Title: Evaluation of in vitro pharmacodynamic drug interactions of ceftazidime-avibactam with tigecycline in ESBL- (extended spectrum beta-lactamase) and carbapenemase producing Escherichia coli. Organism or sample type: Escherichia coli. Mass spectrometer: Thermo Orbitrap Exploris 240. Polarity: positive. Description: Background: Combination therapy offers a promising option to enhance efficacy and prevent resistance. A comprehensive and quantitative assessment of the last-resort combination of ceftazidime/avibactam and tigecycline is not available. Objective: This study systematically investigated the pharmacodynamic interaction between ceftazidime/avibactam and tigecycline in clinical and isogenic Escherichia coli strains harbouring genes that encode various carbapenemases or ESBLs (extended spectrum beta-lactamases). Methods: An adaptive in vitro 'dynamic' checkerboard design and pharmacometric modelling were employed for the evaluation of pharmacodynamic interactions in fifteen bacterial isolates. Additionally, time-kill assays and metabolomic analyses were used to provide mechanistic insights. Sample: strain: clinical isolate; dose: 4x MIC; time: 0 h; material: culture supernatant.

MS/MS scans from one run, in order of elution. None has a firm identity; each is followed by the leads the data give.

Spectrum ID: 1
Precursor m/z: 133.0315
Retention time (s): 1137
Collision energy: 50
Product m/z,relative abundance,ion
44.979,30.1,CHS+ (C4H8O2 lost)
57.033,9.5,C3H5O+ (C2H4OS lost)
58.995,11.8,C2H3S+ (C3H6O2 lost)
61.011,91.4,C2H5S+ (C3H4O2 lost)
85.010,13.7,C4H5S+ (CH4O2 lost)
86.097,9.0,
87.026,100.0,C4H7S+ (CH2O2 lost)
87.100,41.1,
116.121,7.2,
133.032,28.0,precursor
Result: C5H9O2S+; most likely C5H8O2S as [M+H]+. No structure assigned. The spectrum may be mixed.
Possible structures for C5H8O2S [M+H]+ (probability): 3-methylsulfanyloxolan-2-one, CSC1CCOC1=O (0.19); not listed (0.81)

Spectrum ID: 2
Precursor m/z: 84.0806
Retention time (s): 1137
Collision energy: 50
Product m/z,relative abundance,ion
51.055,2.8,
56.049,20.9,C3H6N+ (C2H4 lost)
58.079,2.7,
59.901,3.1,
84.081,100.0,precursor
Result: C5H10N+; most likely C5H9N as [M+H]+. No structure assigned.
Possible structures for C5H9N [M+H]+ (probability): 2-Methylbutyronitrile, CCC(C)C#N (0.16); not listed (0.84)

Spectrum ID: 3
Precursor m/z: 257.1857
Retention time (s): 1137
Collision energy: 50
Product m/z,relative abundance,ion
70.065,27.9,C4H8N+
98.060,45.6,C5H8NO+
98.096,100.0,C6H12N+
112.111,6.9,C7H14N+
126.055,7.7,C6H8NO2+
Result: Tentative composition C13H25N2O3+. The spectrum may be mixed.

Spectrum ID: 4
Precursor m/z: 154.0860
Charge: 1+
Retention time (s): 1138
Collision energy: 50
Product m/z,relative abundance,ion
50.028,26.0,
93.069,29.4,C7H9+ (CH3NO2 lost)
108.081,61.5,C7H10N+ (CH2O2 lost)
126.091,27.7,C7H12NO+ (CO lost)
154.086,100.0,precursor
Result: C8H12NO2+; most likely C8H11NO2 as [M+H]+. No structure assigned.
Possible structures for C8H11NO2 [M+H]+ (probability): 5-ethenyl-2-azabicyclo[3.1.0]hexane-3-carboxylic acid, C=CC12CC(C(=O)O)NC1C2 (0.15); 4-ethenyl-2-azabicyclo[2.1.1]hexane-1-carboxylic acid, C=CC12CNC(C(=O)O)(C1)C2 (0.04); 6-amino-4-oxatricyclo[4.2.1.03,7]nonan-5-one, NC12CC3CC(OC1=O)C2C3 (0.03); not listed (0.78)

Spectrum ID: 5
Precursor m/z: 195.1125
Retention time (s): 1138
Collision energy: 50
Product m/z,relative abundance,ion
53.899,16.1,
70.065,100.0,C4H8N+
98.060,41.4,C5H8NO+ (C5H7NO lost)
195.113,53.5,precursor
Result: C10H15N2O2+; most likely C10H14N2O2 as [M+H]+. No structure assigned. The spectrum may be mixed.
Possible structures for C10H14N2O2 [M+H]+ (probability): O=C1C2CCCN2C(=O)C2CCCN12 (0.37); not listed (0.63)

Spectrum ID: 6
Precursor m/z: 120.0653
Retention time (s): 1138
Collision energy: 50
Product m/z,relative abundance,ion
56.049,60.1,C3H6N+ (CH2O2 + H2O lost)
57.033,5.8,C3H5O+ (CH5NO2 lost)
74.060,67.3,C3H8NO+ (CH2O2 lost)
77.039,4.0,
91.054,12.5,
93.070,17.7,
102.055,17.1,C4H8NO2+ (H2O lost)
103.054,100.0,
Result: The ion is C4H10NO3+. Class: Carboxylic acids and derivatives.

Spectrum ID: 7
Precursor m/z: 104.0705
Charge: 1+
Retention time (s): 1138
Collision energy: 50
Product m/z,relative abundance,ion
56.049,100.0,C3H6N+ (CH4O2 lost)
58.065,10.6,C3H8N+ (CH2O2 lost)
61.011,65.5,
87.044,8.4,C4H7O2+ (NH3 lost)
104.071,9.0,precursor
Result: C4H10NO2+; most likely C4H9NO2 as [M+H]+. No structure assigned.
Possible structures for C4H9NO2 [M+H]+ (probability): (3-aminooxetan-3-yl)methanol, NC1(CO)COC1 (0.11); not listed (0.89)

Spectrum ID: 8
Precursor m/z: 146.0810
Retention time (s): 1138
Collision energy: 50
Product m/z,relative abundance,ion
56.050,77.1,C3H6N+ (C3H6O3 lost)
57.034,65.2,C3H5O+ (C3H7NO2 lost)
100.022,51.2,
146.082,100.0,precursor
Result: C6H12NO3+; most likely C6H11NO3 as [M+H]+. No structure assigned.

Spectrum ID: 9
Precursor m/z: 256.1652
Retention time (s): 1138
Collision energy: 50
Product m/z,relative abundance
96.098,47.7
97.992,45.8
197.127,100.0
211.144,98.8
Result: The ion is C12H22N3O3+. This scan alone may not settle the call.

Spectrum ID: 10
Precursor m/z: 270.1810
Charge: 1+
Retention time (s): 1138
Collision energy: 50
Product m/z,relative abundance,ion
84.080,100.0,C5H10N+
86.096,62.3,C5H12N+
112.076,84.0,C6H10NO+
141.103,46.9,C7H13N2O+
211.144,84.3,C11H19N2O2+ (C2H5NO lost)
Result: Tentative composition C13H24N3O3+.

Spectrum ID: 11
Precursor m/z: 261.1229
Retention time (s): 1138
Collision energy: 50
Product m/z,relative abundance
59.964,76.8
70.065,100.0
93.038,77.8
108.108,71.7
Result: Tentative composition C14H17N2O3+. Much of the strong signal is not assigned to this ion. The spectrum may be mixed.

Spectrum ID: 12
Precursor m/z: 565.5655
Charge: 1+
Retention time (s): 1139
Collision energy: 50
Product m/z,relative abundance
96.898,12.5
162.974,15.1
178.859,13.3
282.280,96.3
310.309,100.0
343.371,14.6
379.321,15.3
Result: The ion is C36H73N2O2+. This scan alone may not settle the call.

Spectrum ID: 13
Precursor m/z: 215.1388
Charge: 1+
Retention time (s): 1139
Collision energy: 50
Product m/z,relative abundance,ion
70.065,100.0,C4H8N+
Result: Likely H-Pro-Val-OH, CC(C)C(NC(=O)C1CCCN1)C(=O)O or a close isomer (C10H18N2O3, [M+H]+). Class: Carboxylic acids and derivatives.
Possible structures for C10H18N2O3 [M+H]+ (probability): H-Pro-Val-OH, CC(C)C(NC(=O)C1CCCN1)C(=O)O (0.78); not listed (0.22)

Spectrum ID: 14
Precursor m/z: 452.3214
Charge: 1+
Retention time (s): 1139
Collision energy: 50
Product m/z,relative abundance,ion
57.070,35.0,C4H9+
89.060,100.0,C4H9O2+
102.028,23.8,
155.070,90.2,C8H11O3+
206.894,22.3,
305.018,22.1,
Result: Tentatively Bis[2-(2-butoxyethoxy)ethyl] hexandioate, CCCCOCCOCCOC(=O)CCCCC(=O)OCCOCCOCCCC or a related isomer (C22H42O8, [M+NH4]+).
Possible structures for C22H42O8 [M+NH4]+ (probability): Bis[2-(2-butoxyethoxy)ethyl] hexandioate, CCCCOCCOCCOC(=O)CCCCC(=O)OCCOCCOCCCC (0.37); not listed (0.63)

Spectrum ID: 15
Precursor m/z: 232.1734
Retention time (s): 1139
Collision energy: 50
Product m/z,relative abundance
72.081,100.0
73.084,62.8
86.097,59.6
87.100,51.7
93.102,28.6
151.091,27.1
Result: The ion is C11H23N2O3+. The selected precursor is its M+1 isotope peak.

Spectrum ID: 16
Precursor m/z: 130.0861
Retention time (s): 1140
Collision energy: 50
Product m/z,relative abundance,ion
56.049,8.4,C3H6N+ (C3H6O2 lost)
84.044,51.4,C4H6NO+ (C2H6O lost)
84.081,100.0,C5H10N+ (CH2O2 lost)
130.086,24.4,precursor
Result: [M+H]+ of C6H11NO2; best candidate, uncertain: Pipecolic acid, O=C(O)C1CCCCN1. Class: Carboxylic acids and derivatives.
Possible structures for C6H11NO2 [M+H]+ (probability): Pipecolic acid, O=C(O)C1CCCCN1 (0.70); not listed (0.30)

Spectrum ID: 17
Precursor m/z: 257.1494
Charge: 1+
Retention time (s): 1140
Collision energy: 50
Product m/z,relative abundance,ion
56.935,7.0,
70.065,37.1,C4H8N+
86.869,7.0,
98.060,55.5,C5H8NO+
98.096,100.0,C6H12N+
Result: C12H21N2O4+; most likely C12H20N2O4 as [M+H]+. No structure assigned. Class: Carboxylic acids and derivatives.
Possible structures for C12H20N2O4 [M+H]+ (probability): CCC(C)C(NC(=O)CN1CCCC1=O)C(=O)O (0.10); CC(C)CC(NC(=O)C1CCCN1C=O)C(=O)O (in silico) (0.06); CCC(C)C(NC(=O)C1CCCN1C=O)C(=O)O (in silico) (0.05); CC(C)CC(NC(=O)CN1CCCC1=O)C(=O)O (0.03); not listed (0.76)

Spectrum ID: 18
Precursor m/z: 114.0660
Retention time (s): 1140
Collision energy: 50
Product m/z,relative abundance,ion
44.050,100.0,C2H6N+ (C2H2N2O lost)
68.049,63.9,
75.992,25.9,
114.066,60.9,precursor
Result: C4H8N3O+; most likely C4H7N3O as [M+H]+. No structure assigned.
Possible structures for C4H7N3O [M+H]+ (probability): Creatinine, CN1CC(=O)NC1=N (0.34); not listed (0.66)

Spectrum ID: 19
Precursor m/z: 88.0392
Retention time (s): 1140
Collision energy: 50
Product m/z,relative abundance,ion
42.034,100.0,C2H4N+ (CH2O2 lost)
46.065,38.3,
57.049,26.3,
70.029,30.9,C3H4NO+ (H2O lost)
78.110,25.8,
88.039,49.2,precursor
Result: C3H6NO2+; most likely C3H5NO2 as [M+H]+. No structure assigned. The spectrum may be mixed.
Possible structures for C3H5NO2 [M+H]+ (probability): Dehydroalanine, C=C(N)C(=O)O (0.28); not listed (0.72)

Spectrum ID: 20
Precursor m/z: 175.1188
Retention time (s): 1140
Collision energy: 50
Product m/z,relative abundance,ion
60.056,29.0,
70.065,100.0,C4H8N+
84.081,24.8,C5H10N+ (CH5N3O2 lost)
101.857,22.1,
112.076,54.2,
116.071,28.6,C5H10NO2+ (CH5N3 lost)
Result: [M+H]+ of C6H14N4O2; best candidate, uncertain: Arginine, NC(N)=NCCCC(N)C(=O)O. This scan alone may not settle the call. The spectrum may be mixed.
Possible structures for C6H14N4O2 [M+H]+ (probability): Arginine, NC(N)=NCCCC(N)C(=O)O (0.70); not listed (0.30)

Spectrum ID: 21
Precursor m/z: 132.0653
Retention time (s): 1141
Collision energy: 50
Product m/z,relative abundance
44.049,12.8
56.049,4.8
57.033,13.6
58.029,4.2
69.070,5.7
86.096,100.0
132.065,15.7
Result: The ion is C5H10NO3+. Much of the strong signal is not assigned to this ion. The spectrum may be mixed.

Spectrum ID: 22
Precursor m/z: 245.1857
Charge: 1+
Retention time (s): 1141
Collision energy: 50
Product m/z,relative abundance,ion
68.969,4.1,
69.070,8.2,C5H9+
70.065,16.3,C4H8N+
84.044,4.4,C4H6NO+
86.096,100.0,C5H12N+
120.081,5.2,C8H10N+
Result: Tentatively H-Leu-Ile-OH, CCC(C)C(NC(=O)C(N)CC(C)C)C(=O)O or a related isomer (C12H24N2O3, [M+H]+). Class: Carboxylic acids and derivatives.

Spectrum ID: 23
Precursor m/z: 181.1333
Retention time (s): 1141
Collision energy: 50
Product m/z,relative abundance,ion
70.065,100.0,C4H8N+
89.869,41.4,
104.963,44.5,
125.837,39.3,
153.138,45.4,C9H17N2+ (CO lost)
Result: C10H17N2O+; most likely C10H16N2O as [M+H]+. No structure assigned. The spectrum may be mixed.
Possible structures for C10H16N2O [M+H]+ (probability): 2-(3,4-dihydro-2H-pyrrol-4-yl)piperidine-1-carbaldehyde, O=CN1CCCCC1C1C=NCC1 (0.10); Smipine, O=CN1CCCCC1C1=NCCC1 (0.08); not listed (0.82)

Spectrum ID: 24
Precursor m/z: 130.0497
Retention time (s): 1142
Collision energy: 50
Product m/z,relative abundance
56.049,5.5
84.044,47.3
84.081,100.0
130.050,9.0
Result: The ion is C5H8NO3+. Much of the strong signal is not assigned to this ion. The spectrum may be mixed.

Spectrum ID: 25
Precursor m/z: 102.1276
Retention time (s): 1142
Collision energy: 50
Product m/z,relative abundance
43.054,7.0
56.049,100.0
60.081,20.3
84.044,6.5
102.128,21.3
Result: C6H16N+; most likely C6H15N as [M+H]+. No structure assigned. The spectrum may be mixed.

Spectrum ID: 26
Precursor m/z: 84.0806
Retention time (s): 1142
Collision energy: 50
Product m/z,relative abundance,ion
56.049,31.3,C3H6N+ (C2H4 lost)
70.070,4.2,
84.081,100.0,precursor
Result: The ion is C5H10N+. This scan alone may not settle the call.
Possible structures for C5H9N [M+H]+ (probability): Pentanenitrile, CCCCC#N (0.11); 2-Methylbutyronitrile, CCC(C)C#N (0.04); not listed (0.85)

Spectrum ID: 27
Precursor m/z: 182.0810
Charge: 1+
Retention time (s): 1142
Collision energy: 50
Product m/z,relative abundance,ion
42.951,51.1,
67.963,50.7,
91.054,93.1,C7H7+ (C2H5NO3 lost)
123.044,54.1,C7H7O2+ (C2H5NO lost)
136.076,100.0,C8H10NO+ (CH2O2 lost)
Result: C9H12NO3+; most likely C9H11NO3 as [M+H]+. No structure assigned.
Possible structures for C9H11NO3 [M+H]+ (probability): Tyrosine, NC(Cc1ccc(O)cc1)C(=O)O (0.37); 3-Hydroxyphenylalanine, NC(Cc1cccc(O)c1)C(=O)O (0.05); not listed (0.58)

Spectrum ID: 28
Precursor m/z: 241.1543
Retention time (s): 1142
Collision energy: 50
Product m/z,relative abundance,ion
70.065,87.3,C4H8N+
72.081,100.0,C4H10N+
82.065,82.6,C5H8N+
86.097,76.9,C5H12N+
128.049,33.2,C9H6N+
157.977,32.1,
Result: C12H21N2O3+; most likely C12H20N2O3 as [M+H]+. No structure assigned.

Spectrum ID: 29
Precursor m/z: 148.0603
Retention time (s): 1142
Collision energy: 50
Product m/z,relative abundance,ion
56.050,18.0,C3H6N+ (C2H4O4 lost)
84.044,100.0,C4H6NO+ (CH2O2 + H2O lost)
84.081,18.9,
85.084,26.2,
133.991,13.1,
Result: Tentatively glutamic acid, NC(CCC(=O)O)C(=O)O or a related isomer (C5H9NO4, [M+H]+). The spectrum may be mixed.
Possible structures for C5H9NO4 [M+H]+ (probability): glutamic acid, NC(CCC(=O)O)C(=O)O (0.48); 4-Hydroxyglutamate semialdehyde, NC(CC(O)C=O)C(=O)O (0.06); not listed (0.46)

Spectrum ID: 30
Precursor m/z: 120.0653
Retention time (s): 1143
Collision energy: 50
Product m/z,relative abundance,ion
56.049,72.1,C3H6N+ (CH2O2 + H2O lost)
57.033,7.2,C3H5O+ (CH5NO2 lost)
74.060,72.7,C3H8NO+ (CH2O2 lost)
77.039,5.2,
91.054,9.1,
93.070,15.1,
102.055,15.7,C4H8NO2+ (H2O lost)
103.054,100.0,
Result: The ion is C4H10NO3+.
